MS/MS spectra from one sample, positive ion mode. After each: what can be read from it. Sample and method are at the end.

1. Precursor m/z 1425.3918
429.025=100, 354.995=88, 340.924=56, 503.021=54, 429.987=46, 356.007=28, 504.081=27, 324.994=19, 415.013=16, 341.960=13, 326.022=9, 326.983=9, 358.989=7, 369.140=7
Reads as siloxane background ion. A better scan would help confirm this. Estimated probability 0.93. Retention time: 26.6 min.

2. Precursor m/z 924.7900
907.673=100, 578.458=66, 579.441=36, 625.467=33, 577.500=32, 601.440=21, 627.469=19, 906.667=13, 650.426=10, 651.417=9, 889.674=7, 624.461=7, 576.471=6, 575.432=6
Best ion formula, uncertain: C59H104NO6+. The selected precursor is its M+2 isotope peak. Estimated probability 0.84. Retention time: 27.3 min.

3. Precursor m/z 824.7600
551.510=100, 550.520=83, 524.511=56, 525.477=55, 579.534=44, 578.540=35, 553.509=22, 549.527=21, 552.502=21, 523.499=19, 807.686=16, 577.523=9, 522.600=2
Best ion formula, uncertain: C51H100NO6+. The selected precursor is its M+2 isotope peak. Retention time: 27.6 min.

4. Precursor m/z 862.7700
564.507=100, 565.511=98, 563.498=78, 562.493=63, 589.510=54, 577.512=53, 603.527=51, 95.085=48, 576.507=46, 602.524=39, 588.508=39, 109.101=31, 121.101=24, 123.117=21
Low-mass fragments fit 123.117 C9H15+, 121.101 C9H13+, 109.101 C8H13+, 95.085 C7H11+. Retention time: 27.4 min.

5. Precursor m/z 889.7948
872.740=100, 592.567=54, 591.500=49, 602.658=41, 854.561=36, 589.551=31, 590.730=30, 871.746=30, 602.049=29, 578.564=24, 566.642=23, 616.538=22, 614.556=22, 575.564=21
Best ion formula, uncertain: C55H105N2O6+. Another ion of the same compound would help confirm this. Retention time: 27.6 min.

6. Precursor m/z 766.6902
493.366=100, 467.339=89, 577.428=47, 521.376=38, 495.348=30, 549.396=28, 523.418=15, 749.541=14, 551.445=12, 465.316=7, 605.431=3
Composition C47H92NO6+; not identified further. A better scan would help confirm this. Much of the strong signal is not assigned to this ion. Retention time: 26.6 min.

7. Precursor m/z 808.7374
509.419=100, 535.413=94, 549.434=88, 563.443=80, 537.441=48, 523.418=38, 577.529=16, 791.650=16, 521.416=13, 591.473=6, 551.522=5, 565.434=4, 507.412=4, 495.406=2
Best ion formula, uncertain: C50H98NO6+. Much of the strong signal is not assigned to this ion. Retention time: 27.3 min.

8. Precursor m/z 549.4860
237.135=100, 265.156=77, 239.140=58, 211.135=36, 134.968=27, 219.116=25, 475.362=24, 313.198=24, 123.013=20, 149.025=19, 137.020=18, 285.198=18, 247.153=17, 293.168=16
Composition C35H65O4+; not identified further. A better scan would help confirm this. Much of the strong signal is not assigned to this ion. Retention time: 27.6 min.

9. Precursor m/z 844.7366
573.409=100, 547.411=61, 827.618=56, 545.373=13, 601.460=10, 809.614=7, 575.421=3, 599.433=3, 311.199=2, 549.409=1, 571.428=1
Composition C53H98NO6+; not identified further. A better scan would help confirm this. Much of the strong signal is not assigned to this ion. Retention time: 26.6 min.

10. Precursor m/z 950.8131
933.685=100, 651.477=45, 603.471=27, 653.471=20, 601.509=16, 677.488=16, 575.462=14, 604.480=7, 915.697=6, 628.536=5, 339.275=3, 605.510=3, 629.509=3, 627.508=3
Best ion formula, uncertain: C61H108NO6+. Much of the strong signal is not assigned to this ion. Retention time: 27.4 min.

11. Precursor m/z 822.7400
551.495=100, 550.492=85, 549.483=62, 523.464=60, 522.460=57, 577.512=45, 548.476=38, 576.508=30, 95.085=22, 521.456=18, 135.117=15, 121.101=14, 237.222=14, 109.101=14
Best ion formula, uncertain: C51H98NO6+. The selected precursor is its M+2 isotope peak. Retention time: 27.0 min.

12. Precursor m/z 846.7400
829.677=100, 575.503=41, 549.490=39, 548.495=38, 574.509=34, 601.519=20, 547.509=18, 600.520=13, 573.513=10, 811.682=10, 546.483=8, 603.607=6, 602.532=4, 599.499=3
Best ion formula, uncertain: C53H98NO6+. The selected precursor is its M+2 isotope peak. Retention time: 26.6 min.

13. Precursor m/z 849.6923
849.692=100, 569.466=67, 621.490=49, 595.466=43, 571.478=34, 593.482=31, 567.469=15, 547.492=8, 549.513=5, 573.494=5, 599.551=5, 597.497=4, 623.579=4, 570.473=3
Best ion formula, uncertain: C55H93O6+. Retention time: 26.7 min.

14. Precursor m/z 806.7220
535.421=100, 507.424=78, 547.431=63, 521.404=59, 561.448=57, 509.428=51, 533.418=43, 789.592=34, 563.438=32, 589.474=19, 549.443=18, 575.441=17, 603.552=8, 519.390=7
Best ion formula, uncertain: C50H96NO6+. Much of the strong signal is not assigned to this ion. Retention time: 26.8 min.

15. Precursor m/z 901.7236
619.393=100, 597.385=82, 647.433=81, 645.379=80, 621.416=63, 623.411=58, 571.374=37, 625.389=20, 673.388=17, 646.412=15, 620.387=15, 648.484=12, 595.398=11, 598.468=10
Best ion formula, uncertain: C57H98NaO6+. Retention time: 27.0 min.

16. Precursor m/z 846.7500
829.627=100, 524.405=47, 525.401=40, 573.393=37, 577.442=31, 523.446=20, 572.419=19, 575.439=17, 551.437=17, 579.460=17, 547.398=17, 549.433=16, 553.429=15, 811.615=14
Best ion formula, uncertain: C53H100NO6+. A better scan would help confirm this. Much of the strong signal is not assigned to this ion. Retention time: 27.0 min.

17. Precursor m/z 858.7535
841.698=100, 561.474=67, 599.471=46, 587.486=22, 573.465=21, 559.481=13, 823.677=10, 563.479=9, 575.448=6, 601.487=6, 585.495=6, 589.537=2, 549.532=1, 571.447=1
Composition C54H100NO6+; not identified further. Much of the strong signal is not assigned to this ion. Retention time: 26.9 min.

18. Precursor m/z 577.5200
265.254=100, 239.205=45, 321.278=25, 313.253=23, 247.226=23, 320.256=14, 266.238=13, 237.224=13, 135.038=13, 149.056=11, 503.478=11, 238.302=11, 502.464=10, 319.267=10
Composition C37H69O4+; not identified further. A better scan would help confirm this. Retention time: 27.6 min.

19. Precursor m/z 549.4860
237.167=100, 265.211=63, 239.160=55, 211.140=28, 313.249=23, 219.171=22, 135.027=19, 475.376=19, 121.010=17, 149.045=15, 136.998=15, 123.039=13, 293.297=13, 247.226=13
Composition C35H65O4+; not identified further. A better scan would help confirm this. Much of the strong signal is not assigned to this ion. Retention time: 27.1 min.

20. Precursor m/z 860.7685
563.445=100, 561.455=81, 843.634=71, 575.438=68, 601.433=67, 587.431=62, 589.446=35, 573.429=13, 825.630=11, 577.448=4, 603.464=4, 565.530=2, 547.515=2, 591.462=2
Composition C54H102NO6+; not identified further. A better scan would help confirm this. Much of the strong signal is not assigned to this ion. Retention time: 27.4 min.

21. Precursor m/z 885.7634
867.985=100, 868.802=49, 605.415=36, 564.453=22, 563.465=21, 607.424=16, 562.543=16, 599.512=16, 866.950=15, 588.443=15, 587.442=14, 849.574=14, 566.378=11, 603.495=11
Best ion formula, uncertain: C55H101N2O6+. Another ion of the same compound would help confirm this. Much of the strong signal is not assigned to this ion. Retention time: 26.8 min.

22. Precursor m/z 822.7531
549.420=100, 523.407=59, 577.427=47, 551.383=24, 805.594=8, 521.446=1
Best ion formula, uncertain: C51H100NO6+. A better scan would help confirm this. Much of the strong signal is not assigned to this ion. Retention time: 27.5 min.

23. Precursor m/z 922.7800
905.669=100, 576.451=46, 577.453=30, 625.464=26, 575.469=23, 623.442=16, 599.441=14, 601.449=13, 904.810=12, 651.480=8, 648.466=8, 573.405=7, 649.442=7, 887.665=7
Composition C59H104NO6+; not identified further. A better scan would help confirm this. Much of the strong signal is not assigned to this ion. Retention time: 26.9 min.

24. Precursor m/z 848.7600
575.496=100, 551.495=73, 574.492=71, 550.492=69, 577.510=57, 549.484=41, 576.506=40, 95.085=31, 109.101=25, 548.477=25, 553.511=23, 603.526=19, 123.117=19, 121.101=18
Composition C53H100NO6+; not identified further. The selected precursor is its M+2 isotope peak. Retention time: 27.3 min.

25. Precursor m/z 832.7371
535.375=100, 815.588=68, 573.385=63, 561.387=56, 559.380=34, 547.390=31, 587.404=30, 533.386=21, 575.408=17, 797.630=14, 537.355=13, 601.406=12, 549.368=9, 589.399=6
Composition C52H98NO6+; not identified further. A better scan would help confirm this. Much of the strong signal is not assigned to this ion. Retention time: 26.9 min.

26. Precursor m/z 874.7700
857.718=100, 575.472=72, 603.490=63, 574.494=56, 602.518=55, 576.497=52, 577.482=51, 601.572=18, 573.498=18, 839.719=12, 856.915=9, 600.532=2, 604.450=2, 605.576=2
Best ion formula, uncertain: C55H102NO6+. The selected precursor is its M+2 isotope peak. Retention time: 27.1 min.

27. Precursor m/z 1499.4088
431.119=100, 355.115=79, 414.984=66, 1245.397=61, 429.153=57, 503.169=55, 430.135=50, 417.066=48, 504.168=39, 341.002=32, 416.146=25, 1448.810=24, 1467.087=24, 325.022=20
Reads as siloxane background ion. A better scan would help confirm this. Estimated probability 0.93. Retention time: 26.9 min.

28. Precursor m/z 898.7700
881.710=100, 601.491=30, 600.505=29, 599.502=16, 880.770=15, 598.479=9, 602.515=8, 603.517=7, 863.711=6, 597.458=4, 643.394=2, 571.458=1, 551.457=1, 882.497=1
Best ion formula, uncertain: C57H102NO6+. The selected precursor is its M+2 isotope peak. Retention time: 26.8 min.

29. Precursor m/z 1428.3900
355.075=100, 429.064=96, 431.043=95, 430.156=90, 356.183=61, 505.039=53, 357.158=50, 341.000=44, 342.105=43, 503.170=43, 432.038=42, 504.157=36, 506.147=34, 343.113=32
Reads as siloxane background ion. A better scan would help confirm this. Estimated probability 0.93. Retention time: 26.6 min.

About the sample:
Sample origin: Homo sapiens
Acquired on: LTQ Velos ETD
Method: LC-MS/MS lipidomics, positive mode
Clinical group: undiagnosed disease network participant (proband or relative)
Material: blood plasma
Dataset: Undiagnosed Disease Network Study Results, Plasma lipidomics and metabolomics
